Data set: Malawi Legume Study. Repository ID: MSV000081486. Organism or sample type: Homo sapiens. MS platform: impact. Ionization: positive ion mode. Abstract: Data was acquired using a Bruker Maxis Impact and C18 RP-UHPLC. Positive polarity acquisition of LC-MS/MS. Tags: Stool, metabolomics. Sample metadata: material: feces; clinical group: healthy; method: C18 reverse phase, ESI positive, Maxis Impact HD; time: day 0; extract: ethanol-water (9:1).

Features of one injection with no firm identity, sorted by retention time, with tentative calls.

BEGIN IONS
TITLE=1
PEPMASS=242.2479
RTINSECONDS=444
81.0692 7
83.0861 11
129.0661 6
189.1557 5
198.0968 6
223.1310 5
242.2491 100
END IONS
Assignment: Best ion formula, uncertain: C15H32NO+.

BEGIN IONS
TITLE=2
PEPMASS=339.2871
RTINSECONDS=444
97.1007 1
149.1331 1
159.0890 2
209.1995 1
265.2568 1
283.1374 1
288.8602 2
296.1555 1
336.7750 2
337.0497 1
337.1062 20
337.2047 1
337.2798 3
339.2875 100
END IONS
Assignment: Best ion formula, uncertain: C21H39O3+. This scan alone may not settle the call.

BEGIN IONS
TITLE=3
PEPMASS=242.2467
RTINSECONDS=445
121.1002 5 C9H13+ (C6H19NO lost)
157.0916 4
242.2462 100 C15H32NO+ (precursor)
END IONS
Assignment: Composition C15H32NO+; not identified further. This scan alone may not settle the call.

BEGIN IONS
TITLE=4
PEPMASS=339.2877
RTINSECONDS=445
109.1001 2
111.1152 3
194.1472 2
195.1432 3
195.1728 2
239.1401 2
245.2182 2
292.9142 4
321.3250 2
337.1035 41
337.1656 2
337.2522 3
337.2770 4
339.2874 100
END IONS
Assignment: Best ion formula, uncertain: C21H39O3+. This scan alone may not settle the call.

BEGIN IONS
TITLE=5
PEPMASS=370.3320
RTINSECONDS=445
81.0694 7 C6H9+
86.0953 81 C5H12N+
87.1007 9
98.9715 5
123.1163 6 C9H15+
132.1018 100 C6H14NO2+
133.1025 23
162.9908 9
163.1495 11
268.2679 5
325.3329 5
331.2634 7
350.1291 5
370.3346 26 C22H44NO3+ (precursor)
END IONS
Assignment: Composition C22H44NO3+; not identified further. This scan alone may not settle the call.

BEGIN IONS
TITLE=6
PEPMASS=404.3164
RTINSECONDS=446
107.9664 5
112.9896 4
120.0809 78 C8H10N+
121.0610 4
121.0827 6
149.0637 5
166.0585 4
166.0857 100 C9H12NO2+
167.0908 5
184.0784 5
322.9786 4
337.2205 4
346.2413 5
404.3138 20 C25H42NO3+ (precursor)
END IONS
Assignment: Tentatively Phe-C16:0, CCCCCCCCCCCCCCCC(=O)NC(Cc1ccccc1)C(=O)O or a related isomer (C25H41NO3, [M+H]+). This scan alone may not settle the call.
Ranked candidates for C25H41NO3 [M+H]+: Phe-C16:0, CCCCCCCCCCCCCCCC(=O)NC(Cc1ccccc1)C(=O)O 29%; something else 71%

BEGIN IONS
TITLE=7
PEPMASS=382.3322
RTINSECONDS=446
83.0904 8
95.0859 5 C7H11+
109.1016 6 C8H13+
118.0870 100 C5H12NO2+
119.0840 13
224.1588 5
256.8774 6
265.2475 6
281.0978 6
336.3268 15 C22H42NO+ (CH2O2 lost)
350.3041 5 C22H40NO2+ (CH4O lost)
364.3223 8 C23H42NO2+ (H2O lost)
380.2924 13
382.3289 10
END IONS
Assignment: Likely formula C23H43NO3 ([M+H]+, ion C23H44NO3+). This scan alone may not settle the call.

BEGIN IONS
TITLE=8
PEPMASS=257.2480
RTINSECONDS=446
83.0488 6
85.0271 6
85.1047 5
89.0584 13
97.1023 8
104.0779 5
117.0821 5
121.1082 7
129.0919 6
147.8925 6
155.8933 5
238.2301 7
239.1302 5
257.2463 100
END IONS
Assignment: Likely formula C16H32O2 ([M+H]+, ion C16H33O2+).

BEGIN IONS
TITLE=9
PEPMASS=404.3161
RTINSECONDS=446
81.0699 6 C6H9+
120.0798 80 C8H10N+
123.1157 7 C9H15+
157.0868 7 C8H13O3+
166.0855 100 C9H12NO2+
167.0852 15 C13H11+
177.0908 7 C11H13O2+
266.1781 6
296.1564 7
334.2594 9
335.2412 6
346.2367 6 C21H32NO3+ (C4H10 lost)
365.2313 8
404.3117 24 C25H42NO3+ (precursor)
END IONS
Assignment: [M+H]+ of C25H41NO3; probably Phe-C16:0, CCCCCCCCCCCCCCCC(=O)NC(Cc1ccccc1)C(=O)O or a near isomer.
Ranked candidates for C25H41NO3 [M+H]+: Phe-C16:0, CCCCCCCCCCCCCCCC(=O)NC(Cc1ccccc1)C(=O)O 84%; something else 16%

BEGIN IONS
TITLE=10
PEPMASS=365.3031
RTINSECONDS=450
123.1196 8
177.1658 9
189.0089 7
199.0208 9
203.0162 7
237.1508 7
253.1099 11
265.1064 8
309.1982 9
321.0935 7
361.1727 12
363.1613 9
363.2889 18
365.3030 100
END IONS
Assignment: Best ion formula, uncertain: C23H41O3+. This scan alone may not settle the call.

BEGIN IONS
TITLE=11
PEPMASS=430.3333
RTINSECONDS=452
120.0802 55 C8H10N+
121.0865 7
137.0489 3
158.9673 3
166.0862 100 C9H12NO2+
167.0906 13
174.0298 3
190.8773 3
190.9647 4
341.2163 3
365.2979 3
427.0956 3
428.3796 8
430.3295 17 C27H44NO3+ (precursor)
END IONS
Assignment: Composition C27H44NO3+; not identified further. This scan alone may not settle the call.

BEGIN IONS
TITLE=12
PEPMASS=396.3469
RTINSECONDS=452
86.0954 66 C5H12N+
87.0988 5
107.0821 7
114.0563 7
132.0752 11
132.1006 100 C6H14NO2+
133.1041 8
156.1788 6
265.2515 6 C18H33O+ (C6H13NO2 lost)
302.0367 6
350.3345 15
351.3476 7
378.2630 6
396.3432 40 C24H46NO3+ (precursor)
END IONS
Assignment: Probably FA 18:1 amide of leucine, C24H45NO3, as [M+H]+. This scan alone may not settle the call.

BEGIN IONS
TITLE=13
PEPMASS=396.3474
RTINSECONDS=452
86.0958 43 C5H12N+
121.1029 3
132.1021 100 C6H14NO2+
133.0962 4
150.9816 4
182.2231 3
184.0729 7
222.1745 3
264.2599 3
265.2513 4 C18H33O+ (C6H13NO2 lost)
327.2223 4
350.3380 5
378.3399 5
396.3438 37 C24H46NO3+ (precursor)
END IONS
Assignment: A weak lead: FA 18:1 amide of leucine, C24H45NO3, [M+H]+. This scan alone may not settle the call.

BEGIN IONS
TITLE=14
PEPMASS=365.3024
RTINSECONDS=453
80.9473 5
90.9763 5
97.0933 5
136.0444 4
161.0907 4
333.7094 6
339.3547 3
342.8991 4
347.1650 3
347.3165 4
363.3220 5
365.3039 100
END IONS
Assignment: Best ion formula, uncertain: C23H41O3+. This scan alone may not settle the call.

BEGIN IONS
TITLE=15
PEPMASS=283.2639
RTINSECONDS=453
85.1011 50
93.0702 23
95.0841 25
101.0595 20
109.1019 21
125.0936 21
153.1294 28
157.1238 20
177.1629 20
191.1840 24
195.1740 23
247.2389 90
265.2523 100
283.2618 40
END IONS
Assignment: Composition C18H35O2+; not identified further.

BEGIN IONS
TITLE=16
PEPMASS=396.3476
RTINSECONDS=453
86.0957 74 C5H12N+
87.0990 7
119.1016 7
132.1020 100 C6H14NO2+
184.0663 12
252.0924 9
266.2731 7
327.2273 15
337.0995 7
350.3357 13
367.2065 9
379.3486 7
380.3527 12
396.3473 30 C24H46NO3+ (precursor)
END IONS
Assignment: A weak lead: FA 18:1 amide of leucine, C24H45NO3, [M+H]+. This scan alone may not settle the call.

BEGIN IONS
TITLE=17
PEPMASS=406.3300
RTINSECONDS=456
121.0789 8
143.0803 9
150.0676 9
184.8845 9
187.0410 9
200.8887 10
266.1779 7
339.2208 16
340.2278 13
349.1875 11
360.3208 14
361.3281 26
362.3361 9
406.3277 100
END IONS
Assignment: Best ion formula, uncertain: C25H44NO3+. This scan alone may not settle the call.

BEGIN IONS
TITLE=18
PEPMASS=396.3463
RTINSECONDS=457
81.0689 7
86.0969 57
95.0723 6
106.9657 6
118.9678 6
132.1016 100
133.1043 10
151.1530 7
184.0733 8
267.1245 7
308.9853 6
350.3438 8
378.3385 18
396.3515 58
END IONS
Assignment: Candidate ion formulas, none certain: C24H46NO3+, score 0.92. Top candidate: [M+H]+ of C24H45NO3. Assuming C24H46NO3+: main product ions: 378.3385 C24H44NO2+, 350.3438 C23H44NO+, 132.1016 C6H14NO2+, 86.0969 C5H12N+, 81.0689 C6H9+. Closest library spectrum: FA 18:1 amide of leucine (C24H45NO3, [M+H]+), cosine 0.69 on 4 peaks; too weak to name it.

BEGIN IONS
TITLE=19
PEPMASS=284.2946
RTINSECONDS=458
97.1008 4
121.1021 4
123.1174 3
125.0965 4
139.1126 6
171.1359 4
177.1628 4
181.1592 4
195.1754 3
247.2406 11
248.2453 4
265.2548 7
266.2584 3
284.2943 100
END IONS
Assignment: Best ion formula, uncertain: C18H38NO+.

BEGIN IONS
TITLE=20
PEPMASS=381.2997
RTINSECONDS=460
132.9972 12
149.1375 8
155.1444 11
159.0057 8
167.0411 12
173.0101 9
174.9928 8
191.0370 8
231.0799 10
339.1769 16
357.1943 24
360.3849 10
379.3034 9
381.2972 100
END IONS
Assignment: Best ion formula, uncertain: C23H41O4+. This scan alone may not settle the call.

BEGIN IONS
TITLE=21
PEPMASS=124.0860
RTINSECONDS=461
95.0594 10 C5H7N2+ (CH3N lost)
116.9486 6
124.0869 100 C6H10N3+ (precursor)
END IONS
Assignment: Likely formula C6H9N3 ([M+H]+, ion C6H10N3+). This scan alone may not settle the call.
Ranked candidates for C6H9N3 [M+H]+: 5-ethenyl-2-methylimidazol-1-amine, C=Cc1cnc(C)n1N 21%; 3,3'-Iminobispropanenitrile, N#CCCNCCC#N 6%; 2,5-dimethylpyrimidin-4-amine, Cc1ncc(C)c(N)n1 4%; something else 69%

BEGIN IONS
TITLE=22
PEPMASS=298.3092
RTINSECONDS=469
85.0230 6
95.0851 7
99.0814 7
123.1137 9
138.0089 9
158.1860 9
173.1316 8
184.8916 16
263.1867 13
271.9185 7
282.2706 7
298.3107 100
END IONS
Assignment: Composition C19H40NO+; not identified further. This scan alone may not settle the call.

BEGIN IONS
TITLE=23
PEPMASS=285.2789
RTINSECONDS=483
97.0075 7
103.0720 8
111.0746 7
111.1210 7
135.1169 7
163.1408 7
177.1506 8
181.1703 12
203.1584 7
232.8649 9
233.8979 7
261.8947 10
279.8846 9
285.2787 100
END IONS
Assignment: Composition C18H37O2+; not identified further. This scan alone may not settle the call.

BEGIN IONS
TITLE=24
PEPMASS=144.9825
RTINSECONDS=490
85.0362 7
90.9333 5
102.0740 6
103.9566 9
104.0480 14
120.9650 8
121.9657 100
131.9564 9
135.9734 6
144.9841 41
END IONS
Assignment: Reads as inorganic or metal-containing ion.

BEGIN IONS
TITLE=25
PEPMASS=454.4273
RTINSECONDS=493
85.1021 17 C6H13+
90.9780 11
138.1276 20 C9H16N+
184.1314 60 C10H18NO2+
184.8897 15
270.2817 15
270.3155 66 C18H40N+ (C10H16O3 lost)
271.3159 14
408.4170 21 C27H54NO+ (CH2O2 lost)
413.2743 20
414.2628 18
436.4195 98
437.4185 38
454.4284 100 C28H56NO3+ (precursor)
END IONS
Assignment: Composition C28H56NO3+; not identified further. This scan alone may not settle the call.

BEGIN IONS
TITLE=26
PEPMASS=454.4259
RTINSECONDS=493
93.0690 9 C7H9+
96.0811 9 C6H10N+
138.1254 19
166.1223 11 C10H16NO+
184.1326 68 C10H18NO2+
185.1410 15
270.3156 75 C18H40N+ (C10H16O3 lost)
271.3206 13
408.4191 30 C27H54NO+ (CH2O2 lost)
436.3635 9
436.4139 100 C28H54NO2+ (H2O lost)
437.4163 43
451.3877 21
454.4270 79 C28H56NO3+ (precursor)
END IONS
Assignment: Tentatively 10-(octadecylamino)-10-oxodecanoic acid, CCCCCCCCCCCCCCCCCCNC(=O)CCCCCCCCC(=O)O or a related isomer (C28H55NO3, [M+H]+). Likely class: Fatty Acyls.
Ranked candidates for C28H55NO3 [M+H]+: 10-(octadecylamino)-10-oxodecanoic acid, CCCCCCCCCCCCCCCCCCNC(=O)CCCCCCCCC(=O)O 64%; something else 36%

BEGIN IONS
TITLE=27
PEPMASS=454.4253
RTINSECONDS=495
85.1021 9 C6H13+
138.1282 20 C9H16N+
139.1330 10
184.1341 48 C10H18NO2+
187.0340 9
268.2969 11
270.3110 23
284.8147 13
408.4170 19 C27H54NO+ (CH2O2 lost)
409.4151 13
436.4174 100 C28H54NO2+ (H2O lost)
437.4196 39
452.3754 13
454.4285 69 C28H56NO3+ (precursor)
END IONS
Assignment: Likely formula C28H55NO3 ([M+H]+, ion C28H56NO3+). This scan alone may not settle the call.
Ranked candidates for C28H55NO3 [M+H]+: 10-(octadecylamino)-10-oxodecanoic acid, CCCCCCCCCCCCCCCCCCNC(=O)CCCCCCCCC(=O)O 13%; 4-(didodecylamino)-4-oxobutanoic acid, CCCCCCCCCCCCN(CCCCCCCCCCCC)C(=O)CCC(=O)O 3%; something else 84%

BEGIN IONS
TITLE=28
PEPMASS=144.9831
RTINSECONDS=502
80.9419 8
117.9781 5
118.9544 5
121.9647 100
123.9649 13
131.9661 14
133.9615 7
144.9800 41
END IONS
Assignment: Best ion formula, uncertain: C5H2N2NaS+. This scan alone may not settle the call. Some main peaks are unassigned, so the spectrum may be mixed.

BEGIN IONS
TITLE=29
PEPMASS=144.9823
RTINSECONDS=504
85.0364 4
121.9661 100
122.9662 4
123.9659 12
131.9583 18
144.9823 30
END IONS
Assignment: Reads as inorganic or metal-containing ion.
